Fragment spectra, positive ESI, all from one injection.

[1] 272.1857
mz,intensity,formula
86.0601,4,C4H8NO+
87.0441,6,C4H7O2+
98.0600,8,C5H8NO+
101.0597,16,C5H9O2+
104.0706,8,C4H10NO2+
140.1069,14,C8H14NO+
168.1019,14,C9H14NO2+
183.1003,4,
204.1230,100,C9H18NO4+
272.1856,53,precursor
Assignment: Ion formula probably C14H26NO4+. Confidence 0.80. Observed at 3.7 min.

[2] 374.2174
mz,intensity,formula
93.0699,10,C7H9+
111.0804,2,
144.1019,9,C7H14NO2+
236.1493,73,C10H22NO5+
338.1969,2,
356.1559,2,
356.2076,26,C18H30NO6+
374.2183,100,precursor
Assignment: A weak lead: LDGTS 8:2;O, C18H31NO7, [M+H]+. Confidence 0.54. Observed at 3.7 min.

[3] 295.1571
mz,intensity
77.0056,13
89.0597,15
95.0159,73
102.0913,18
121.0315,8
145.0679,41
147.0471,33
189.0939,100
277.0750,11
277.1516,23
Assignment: Small ions: 102.0913 C5H12NO+, 89.0597 C4H9O2+. Observed at 3.7 min.

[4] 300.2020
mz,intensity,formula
87.0441,100,C4H7O2+
131.0703,19,C6H11O3+
219.1226,25,C10H19O5+
237.1331,9,C10H21O6+
254.0919,2,
265.1068,3,
282.0861,4,
283.1107,4,
Assignment: [M+NH4]+ of C12H26O7; best candidate, uncertain: Hexaethylene glycol, OCCOCCOCCOCCOCCOCCO. Confidence 0.53. Observed at 3.7 min.
Possible structures for C12H26O7 [M+NH4]+ (probability): 0.53 Hexaethylene glycol, OCCOCCOCCOCCOCCOCCO | 0.47 not listed

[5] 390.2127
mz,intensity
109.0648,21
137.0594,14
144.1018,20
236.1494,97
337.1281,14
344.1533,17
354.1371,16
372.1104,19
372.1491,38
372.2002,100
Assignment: Ion formula probably C18H32NO8+. A better scan would help confirm this. Observed at 3.8 min.

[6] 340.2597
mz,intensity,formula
96.0807,22,C6H10N+
113.1072,10,C6H13N2+
114.0913,22,C6H12NO+
209.1648,52,C12H21N2O+
226.1914,6,C12H24N3O+
227.1754,22,C12H23N2O2+
322.1738,2,
322.2488,100,C18H32N3O2+
323.1082,2,
340.2591,88,precursor
Assignment: Likely O=C1CCCCCNC(=O)CCCCCNC(=O)CCCCCN1 (C18H33N3O3, [M+H]+). Confidence 0.75. Observed at 3.8 min.
Possible structures for C18H33N3O3 [M+H]+ (probability): 0.75 O=C1CCCCCNC(=O)CCCCCNC(=O)CCCCCN1 | 0.25 not listed

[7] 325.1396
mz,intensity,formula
81.0337,11,C5H5O+
99.0440,8,C5H7O2+
109.0647,2,
117.0657,3,
175.0870,6,C10H11N2O+
191.0815,100,C10H11N2O2+ (piece *n1c(=O)c(=O)[nH]c2cc(C)c(C)cc21)
289.1167,4,
307.1298,37,
307.1674,3,
Assignment: Likely Quinoxalinedione + 2Methyl +, Cc1cc2[nH]c(=O)c(=O)n(CC(O)C(O)C(O)CO)c2cc1C (C15H20N2O6, [M+H]+). Confidence 0.82. Observed at 3.8 min.
Possible structures for C15H20N2O6 [M+H]+ (probability): 0.82 Quinoxalinedione + 2Methyl +, Cc1cc2[nH]c(=O)c(=O)n(CC(O)C(O)C(O)CO)c2cc1C | 0.18 not listed

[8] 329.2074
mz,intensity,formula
89.0598,12,C4H9O2+
117.0546,39,C5H9O3+
118.0580,20,
250.1438,10,C14H20NO3+
268.1544,21,C14H22NO4+
311.1040,23,
311.1403,16,
311.1980,14,
312.1744,11,
329.2061,100,precursor
Assignment: Ion formula probably C16H29N2O5+. Another ion of the same compound would help confirm this. Confidence 0.66. Observed at 3.8 min.

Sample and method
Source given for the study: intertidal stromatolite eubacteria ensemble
Mass spectrometer: Q Exactive
Sample: site: S3; setting: stromatolite barrage pool; extract: methanol (100%); method: C18 reverse phase, positive ESI, Q Exactive; material: pool water (dissolved organic matter)
Dataset: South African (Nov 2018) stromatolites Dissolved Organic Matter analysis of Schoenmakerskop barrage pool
